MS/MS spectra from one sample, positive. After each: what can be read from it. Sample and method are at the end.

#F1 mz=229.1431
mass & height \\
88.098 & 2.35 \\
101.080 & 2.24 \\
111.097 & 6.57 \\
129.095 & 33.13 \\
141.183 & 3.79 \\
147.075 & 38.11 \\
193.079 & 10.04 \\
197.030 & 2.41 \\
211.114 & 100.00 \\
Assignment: Tentative composition C12H21O4+. A better scan would help confirm this. Some main peaks are unassigned, so the spectrum may be mixed. It comes off at 29 s.

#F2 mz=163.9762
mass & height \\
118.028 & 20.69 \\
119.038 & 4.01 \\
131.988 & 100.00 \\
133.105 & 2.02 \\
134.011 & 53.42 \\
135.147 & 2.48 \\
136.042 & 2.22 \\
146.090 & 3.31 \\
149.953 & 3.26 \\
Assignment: Probably not a sample metabolite as such: nickel adduct ion, NiC7H6O+. A better scan would help confirm this. It comes off at 29 s.

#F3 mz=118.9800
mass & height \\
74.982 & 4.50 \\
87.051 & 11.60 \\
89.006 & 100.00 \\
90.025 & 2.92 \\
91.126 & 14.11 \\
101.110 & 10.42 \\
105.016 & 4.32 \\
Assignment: Likely inorganic or metal-containing ion. A better scan would help confirm this. It comes off at 29 s.

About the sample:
Source: Homo sapiens
MS platform: LTQ Orbitrap Velos (Thermo Scientific)
Study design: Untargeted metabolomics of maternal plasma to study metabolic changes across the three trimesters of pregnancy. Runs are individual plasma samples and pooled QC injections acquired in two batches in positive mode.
Material: maternal plasma
Data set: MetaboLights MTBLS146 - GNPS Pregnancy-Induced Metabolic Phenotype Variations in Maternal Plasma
Keywords: Homo sapiens
